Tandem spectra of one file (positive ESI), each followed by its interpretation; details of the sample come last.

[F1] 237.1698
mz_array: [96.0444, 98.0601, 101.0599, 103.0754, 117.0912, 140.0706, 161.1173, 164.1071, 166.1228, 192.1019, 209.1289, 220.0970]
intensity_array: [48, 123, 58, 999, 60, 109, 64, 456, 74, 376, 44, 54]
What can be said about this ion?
Composition C11H25O5+; not identified further. This scan alone may not settle the call. Retention 4.0 min.

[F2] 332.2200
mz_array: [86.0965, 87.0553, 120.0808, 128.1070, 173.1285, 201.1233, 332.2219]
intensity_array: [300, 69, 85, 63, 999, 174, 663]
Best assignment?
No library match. No confident formula. Low-mass fragments fit 173.1285 C8H17N2O2+, 128.1070 C7H14NO+, 120.0808 C8H10N+, 87.0553 C3H7N2O+, 86.0965 C5H12N+. Retention 4.0 min.

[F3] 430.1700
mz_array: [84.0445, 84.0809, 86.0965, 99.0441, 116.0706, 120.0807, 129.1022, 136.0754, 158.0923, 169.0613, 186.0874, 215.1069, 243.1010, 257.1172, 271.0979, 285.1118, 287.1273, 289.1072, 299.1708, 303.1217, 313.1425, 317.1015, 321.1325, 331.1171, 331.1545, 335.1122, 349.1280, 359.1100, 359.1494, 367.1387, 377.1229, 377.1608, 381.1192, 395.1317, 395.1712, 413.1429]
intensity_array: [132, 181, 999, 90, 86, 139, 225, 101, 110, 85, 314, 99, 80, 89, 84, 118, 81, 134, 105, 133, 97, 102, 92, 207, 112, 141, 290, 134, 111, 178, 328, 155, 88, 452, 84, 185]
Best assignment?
Composition C19H28NO10+; not identified further. This scan alone may not settle the call. (p = 0.91). Retention 4.1 min.
Annotated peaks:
- 381.1192: C18H21O9+ (loss of CH7NO)
- 377.1229: C19H21O8+ (loss of 2 H2O + NH3)
- 367.1387: C18H23O8+ (loss of CH5NO2)
- 349.1280: C18H21O7+ (loss of CH7NO3)
- 335.1122: C17H19O7+ (loss of C2H9NO3)
- 331.1171: C18H19O6+ (loss of CH9NO4)
- 321.1325: C17H21O6+
- 317.1015: C17H17O6+
- 289.1072: C16H17O5+
- 287.1273: C17H19O4+
- 285.1118: C17H17O4+
- 257.1172: C16H17O3+
- 215.1069: C14H15O2+
- 99.0441: C5H7O2+

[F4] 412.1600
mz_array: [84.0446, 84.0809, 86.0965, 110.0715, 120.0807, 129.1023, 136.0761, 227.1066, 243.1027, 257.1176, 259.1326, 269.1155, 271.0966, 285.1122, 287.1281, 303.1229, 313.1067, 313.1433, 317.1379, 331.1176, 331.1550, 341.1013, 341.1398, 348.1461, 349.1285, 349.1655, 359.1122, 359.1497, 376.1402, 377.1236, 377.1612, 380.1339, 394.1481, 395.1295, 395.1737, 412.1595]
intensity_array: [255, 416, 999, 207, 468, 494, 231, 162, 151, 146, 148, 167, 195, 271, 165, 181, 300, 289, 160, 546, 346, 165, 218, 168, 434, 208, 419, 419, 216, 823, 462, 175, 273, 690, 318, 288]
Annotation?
Best ion formula, uncertain: C19H26NO9+. (p = 0.82). Retention 4.2 min.
Annotated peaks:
- 412.1595: precursor
- 380.1339: C18H22NO8+ (loss of CH4O)
- 377.1236: C19H21O8+ (loss of H2O + NH3)
- 376.1402: C19H22NO7+ (loss of 2 H2O)
- 359.1122: C19H19O7+ (loss of 2 H2O + NH3)
- 349.1285: C18H21O7+ (loss of CH5NO2)
- 341.1013: C19H17O6+ (loss of H9NO3)
- 331.1176: C18H19O6+ (loss of CH7NO3)
- 317.1379: C18H21O5+ (loss of CH5NO4)
- 313.1067: C18H17O5+ (loss of CH9NO4)
- 303.1229: C17H19O5+
- 287.1281: C17H19O4+
- 285.1122: C17H17O4+
- 271.0966: C16H15O4+
- 259.1326: C16H19O3+
- 257.1176: C16H17O3+
- 227.1066: C15H15O2+
- 136.0761: C8H10NO+
- 120.0807: C8H10N+
- 86.0965: C5H12N+
- 84.0809: C5H10N+
- 84.0446: C4H6NO+

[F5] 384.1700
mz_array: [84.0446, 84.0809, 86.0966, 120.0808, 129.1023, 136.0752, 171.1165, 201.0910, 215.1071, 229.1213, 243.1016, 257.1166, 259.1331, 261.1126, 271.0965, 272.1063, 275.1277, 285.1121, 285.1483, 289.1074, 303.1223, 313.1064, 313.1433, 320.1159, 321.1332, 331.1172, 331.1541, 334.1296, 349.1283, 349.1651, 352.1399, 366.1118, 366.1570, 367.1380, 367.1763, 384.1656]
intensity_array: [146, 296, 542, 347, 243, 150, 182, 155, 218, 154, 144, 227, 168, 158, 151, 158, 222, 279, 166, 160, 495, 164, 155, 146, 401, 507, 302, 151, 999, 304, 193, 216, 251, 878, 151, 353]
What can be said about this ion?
Reads as metal adduct ion. (p = 0.61). Retention 4.2 min.

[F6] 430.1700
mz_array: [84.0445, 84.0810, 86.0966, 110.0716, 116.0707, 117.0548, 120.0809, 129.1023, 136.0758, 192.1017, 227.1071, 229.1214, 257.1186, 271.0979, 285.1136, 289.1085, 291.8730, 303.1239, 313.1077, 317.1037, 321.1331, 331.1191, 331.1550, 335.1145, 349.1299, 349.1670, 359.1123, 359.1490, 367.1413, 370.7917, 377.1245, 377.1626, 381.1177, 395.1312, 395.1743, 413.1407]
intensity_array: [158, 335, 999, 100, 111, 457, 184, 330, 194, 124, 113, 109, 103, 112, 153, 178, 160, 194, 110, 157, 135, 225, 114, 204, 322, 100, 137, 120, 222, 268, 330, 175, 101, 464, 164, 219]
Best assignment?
Composition C19H28NO10+; not identified further. This scan alone may not settle the call. Retention 4.2 min.

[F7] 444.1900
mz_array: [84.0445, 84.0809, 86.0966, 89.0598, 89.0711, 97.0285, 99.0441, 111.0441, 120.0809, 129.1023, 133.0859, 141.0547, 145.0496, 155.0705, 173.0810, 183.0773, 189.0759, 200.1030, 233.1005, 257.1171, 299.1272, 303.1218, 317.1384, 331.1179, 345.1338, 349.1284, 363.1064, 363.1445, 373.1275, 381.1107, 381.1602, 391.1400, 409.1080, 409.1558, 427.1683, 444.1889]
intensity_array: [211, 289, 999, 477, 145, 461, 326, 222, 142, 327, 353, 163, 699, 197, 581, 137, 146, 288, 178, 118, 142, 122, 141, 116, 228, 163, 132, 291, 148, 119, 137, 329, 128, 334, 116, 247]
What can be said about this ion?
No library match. Ranked ion formulas (unconfirmed): C19H31N3O7P+ (90% of fragment height). Low-mass fragments fit 173.0810 C8H13O4+, 155.0705 C8H11O3+, 145.0496 C6H9O4+, 141.0547 C7H9O3+, 133.0859 C6H13O3+, 129.1023 C6H13N2O+, 120.0809 C8H10N+, 111.0441 C6H7O2+, 99.0441 C5H7O2+, 97.0285 C5H5O2+, 89.0711 C3H9N2O+, 89.0598 C4H9O2+, 86.0966 C5H12N+, 84.0809 C5H10N+, 84.0445 C4H6NO+. Retention 4.2 min.

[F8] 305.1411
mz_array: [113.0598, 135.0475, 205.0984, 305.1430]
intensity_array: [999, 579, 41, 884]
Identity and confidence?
Best ion formula, uncertain: C14H25O5S+. (p = 0.76). Retention 4.2 min.
Annotated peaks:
- 305.1430: precursor
- 135.0475: C5H11O2S+
- 113.0598: C6H9O2+

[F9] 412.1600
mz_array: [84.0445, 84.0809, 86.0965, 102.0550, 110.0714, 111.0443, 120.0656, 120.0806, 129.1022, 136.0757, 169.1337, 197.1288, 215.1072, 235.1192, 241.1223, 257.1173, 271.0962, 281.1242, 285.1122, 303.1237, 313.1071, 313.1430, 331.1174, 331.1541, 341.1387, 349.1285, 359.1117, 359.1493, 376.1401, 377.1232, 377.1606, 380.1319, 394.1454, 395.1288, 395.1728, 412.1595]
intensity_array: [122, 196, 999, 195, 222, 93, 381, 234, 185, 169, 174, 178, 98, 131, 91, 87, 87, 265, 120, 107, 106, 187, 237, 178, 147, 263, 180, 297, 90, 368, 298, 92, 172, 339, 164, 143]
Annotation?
Best ion formula, uncertain: C19H26NO9+. (p = 0.82). Retention 4.3 min.
Annotated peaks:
- 412.1595: precursor
- 377.1232: C19H21O8+ (loss of H2O + NH3)
- 376.1401: C19H22NO7+ (loss of 2 H2O)
- 359.1117: C19H19O7+ (loss of 2 H2O + NH3)
- 349.1285: C18H21O7+ (loss of CH5NO2)
- 331.1174: C18H19O6+ (loss of CH7NO3)
- 313.1071: C18H17O5+ (loss of CH9NO4)
- 303.1237: C17H19O5+
- 285.1122: C17H17O4+
- 271.0962: C16H15O4+
- 257.1173: C16H17O3+
- 241.1223: C16H17O2+
- 215.1072: C14H15O2+
- 136.0757: C8H10NO+
- 120.0806: C8H10N+
- 120.0656: C4H10NO3+
- 111.0443: C6H7O2+
- 102.0550: C4H8NO2+
- 86.0965: C5H12N+
- 84.0809: C5H10N+
- 84.0445: C4H6NO+

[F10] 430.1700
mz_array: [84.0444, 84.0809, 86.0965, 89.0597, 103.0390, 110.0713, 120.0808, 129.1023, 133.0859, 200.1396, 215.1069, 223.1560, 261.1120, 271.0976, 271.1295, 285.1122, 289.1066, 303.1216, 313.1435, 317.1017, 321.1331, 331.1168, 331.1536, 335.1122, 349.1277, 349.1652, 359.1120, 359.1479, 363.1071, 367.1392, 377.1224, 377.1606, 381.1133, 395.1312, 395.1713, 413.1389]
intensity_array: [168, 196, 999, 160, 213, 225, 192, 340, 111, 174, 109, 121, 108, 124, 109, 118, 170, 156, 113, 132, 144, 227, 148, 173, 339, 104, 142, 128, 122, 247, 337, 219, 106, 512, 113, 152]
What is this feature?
Composition C19H28NO10+; not identified further. This scan alone may not settle the call. (p = 0.97). Retention 4.3 min.
Annotated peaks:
- 377.1224: C19H21O8+ (loss of 2 H2O + NH3)
- 367.1392: C18H23O8+ (loss of CH5NO2)
- 363.1071: C18H19O8+ (loss of CH9NO2)
- 359.1120: C19H19O7+ (loss of H9NO3)
- 349.1277: C18H21O7+ (loss of CH7NO3)
- 335.1122: C17H19O7+ (loss of C2H9NO3)
- 331.1168: C18H19O6+ (loss of CH9NO4)
- 321.1331: C17H21O6+
- 317.1017: C17H17O6+
- 289.1066: C16H17O5+
- 285.1122: C17H17O4+
- 261.1120: C15H17O4+
- 223.1560: C13H21NO2+•
- 215.1069: C14H15O2+
- 133.0859: C6H13O3+
- 103.0390: C4H7O3+
- 89.0597: C4H9O2+

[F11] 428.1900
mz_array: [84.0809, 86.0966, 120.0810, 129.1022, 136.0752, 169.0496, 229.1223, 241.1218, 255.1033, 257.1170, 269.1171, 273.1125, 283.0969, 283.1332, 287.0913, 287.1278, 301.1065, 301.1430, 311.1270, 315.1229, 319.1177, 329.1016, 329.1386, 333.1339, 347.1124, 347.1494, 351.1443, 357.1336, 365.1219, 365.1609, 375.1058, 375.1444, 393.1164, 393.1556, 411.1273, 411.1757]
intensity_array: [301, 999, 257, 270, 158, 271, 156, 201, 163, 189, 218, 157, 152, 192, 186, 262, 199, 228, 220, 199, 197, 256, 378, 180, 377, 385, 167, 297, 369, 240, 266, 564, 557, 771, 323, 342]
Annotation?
Best ion formula, uncertain: C20H30NO9+. This scan alone may not settle the call. (p = 0.74). Retention 4.3 min.
Annotated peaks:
- 393.1556: C20H25O8+ (loss of H2O + NH3)
- 375.1444: C20H23O7+ (loss of 2 H2O + NH3)
- 357.1336: C20H21O6+ (loss of H9NO3)
- 351.1443: C18H23O7+ (loss of C2H7NO2)
- 347.1494: C19H23O6+ (loss of CH7NO3)
- 347.1124: C18H19O7+ (loss of C2H11NO2)
- 333.1339: C18H21O6+ (loss of C2H9NO3)
- 329.1386: C19H21O5+ (loss of CH9NO4)
- 329.1016: C18H17O6+ (loss of C2H13NO3)
- 319.1177: C17H19O6+
- 315.1229: C18H19O5+
- 311.1270: C19H19O4+
- 301.1430: C18H21O4+
- 301.1065: C17H17O5+
- 287.1278: C17H19O4+
- 283.1332: C18H19O3+
- 283.0969: C17H15O4+
- 269.1171: C17H17O3+
- 229.1223: C15H17O2+
- 169.0496: C8H9O4+

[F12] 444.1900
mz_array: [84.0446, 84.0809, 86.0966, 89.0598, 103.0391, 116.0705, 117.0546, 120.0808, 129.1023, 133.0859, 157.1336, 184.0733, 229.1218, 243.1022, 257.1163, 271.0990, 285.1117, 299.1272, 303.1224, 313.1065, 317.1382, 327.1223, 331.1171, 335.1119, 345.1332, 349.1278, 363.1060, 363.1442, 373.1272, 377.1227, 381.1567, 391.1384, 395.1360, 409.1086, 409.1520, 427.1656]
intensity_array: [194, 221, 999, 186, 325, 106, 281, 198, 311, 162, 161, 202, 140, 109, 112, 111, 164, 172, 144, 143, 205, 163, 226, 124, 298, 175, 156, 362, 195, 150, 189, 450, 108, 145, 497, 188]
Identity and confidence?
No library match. No confident formula. Mass differences fit H2O + NH3 to 409.1520. Low-mass fragments fit 157.1336 C8H17N2O+, 133.0859 C6H13O3+, 129.1023 C6H13N2O+, 120.0808 C8H10N+, 117.0546 C5H9O3+, 116.0705 C5H10NO2+, 103.0391 C4H7O3+, 89.0598 C4H9O2+, 86.0966 C5H12N+, 84.0809 C5H10N+, 84.0446 C4H6NO+. Retention 4.4 min.

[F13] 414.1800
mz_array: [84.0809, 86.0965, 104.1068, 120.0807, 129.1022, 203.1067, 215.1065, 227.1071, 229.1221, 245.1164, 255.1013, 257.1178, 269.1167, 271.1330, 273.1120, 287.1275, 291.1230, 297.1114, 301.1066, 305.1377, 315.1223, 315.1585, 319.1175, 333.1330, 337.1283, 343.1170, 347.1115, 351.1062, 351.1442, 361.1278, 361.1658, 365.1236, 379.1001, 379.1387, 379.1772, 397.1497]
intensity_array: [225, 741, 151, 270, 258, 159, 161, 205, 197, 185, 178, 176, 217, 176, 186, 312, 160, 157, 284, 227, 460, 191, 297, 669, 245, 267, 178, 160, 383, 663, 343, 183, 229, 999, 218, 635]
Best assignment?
Reads as metal adduct ion. (p = 0.74). Retention 4.4 min.

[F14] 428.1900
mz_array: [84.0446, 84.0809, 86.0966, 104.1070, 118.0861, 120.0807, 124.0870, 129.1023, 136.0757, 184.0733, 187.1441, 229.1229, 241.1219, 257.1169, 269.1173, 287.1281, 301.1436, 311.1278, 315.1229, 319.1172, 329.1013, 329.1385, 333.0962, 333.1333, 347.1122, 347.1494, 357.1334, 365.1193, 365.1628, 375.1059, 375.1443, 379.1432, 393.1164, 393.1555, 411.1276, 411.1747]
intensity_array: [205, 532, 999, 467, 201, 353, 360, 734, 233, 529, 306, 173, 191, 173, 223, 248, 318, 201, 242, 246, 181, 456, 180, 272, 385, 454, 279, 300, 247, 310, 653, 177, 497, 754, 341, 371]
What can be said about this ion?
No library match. No confident formula. Low-mass fragments fit 136.0757 C8H10NO+, 129.1023 C6H13N2O+, 124.0870 C6H10N3+, 120.0807 C8H10N+, 118.0861 C5H12NO2+, 104.1070 C5H14NO+, 86.0966 C5H12N+, 84.0809 C5H10N+, 84.0446 C4H6NO+. Retention 4.4 min.

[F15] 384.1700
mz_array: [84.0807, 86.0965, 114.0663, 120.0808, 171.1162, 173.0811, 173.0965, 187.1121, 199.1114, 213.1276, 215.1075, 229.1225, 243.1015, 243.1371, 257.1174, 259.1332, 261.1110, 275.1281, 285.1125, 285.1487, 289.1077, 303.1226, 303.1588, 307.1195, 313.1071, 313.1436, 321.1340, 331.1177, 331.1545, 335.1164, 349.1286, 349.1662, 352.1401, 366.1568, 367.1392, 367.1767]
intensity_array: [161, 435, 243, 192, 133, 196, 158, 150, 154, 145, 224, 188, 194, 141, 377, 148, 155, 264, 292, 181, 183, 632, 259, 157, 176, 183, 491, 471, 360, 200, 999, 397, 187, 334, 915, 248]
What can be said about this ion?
Reads as metal adduct ion. (p = 0.78). Retention 4.5 min.

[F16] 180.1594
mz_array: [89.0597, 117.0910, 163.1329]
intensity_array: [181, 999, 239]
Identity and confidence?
Tentatively Diethylene glycol diethyl ether, CCOCCOCCOCC (C8H18O3, [M+NH4]+). (p = 0.54). Retention 4.6 min.
Annotated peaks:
- 163.1329: C8H19O3+ (loss of NH3)
- 117.0910: C6H13O2+ (loss of C2H9NO)
- 89.0597: C4H9O2+ (loss of C4H13NO)
Structure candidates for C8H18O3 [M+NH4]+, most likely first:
- Diethylene glycol diethyl ether, CCOCCOCCOCC (54%)
- 2,2-diethoxy-1-methoxypropane, CCOC(C)(COC)OCC (11%)
- 1,1,2-triethoxyethane, CCOCC(OCC)OCC (3%)
- 1,1-diethoxy-2-methoxypropane, CCOC(OCC)C(C)OC (3%)
- other (29%)

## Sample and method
Source given for the study: environmental samples
Acquired on: Q Exactive
Preparation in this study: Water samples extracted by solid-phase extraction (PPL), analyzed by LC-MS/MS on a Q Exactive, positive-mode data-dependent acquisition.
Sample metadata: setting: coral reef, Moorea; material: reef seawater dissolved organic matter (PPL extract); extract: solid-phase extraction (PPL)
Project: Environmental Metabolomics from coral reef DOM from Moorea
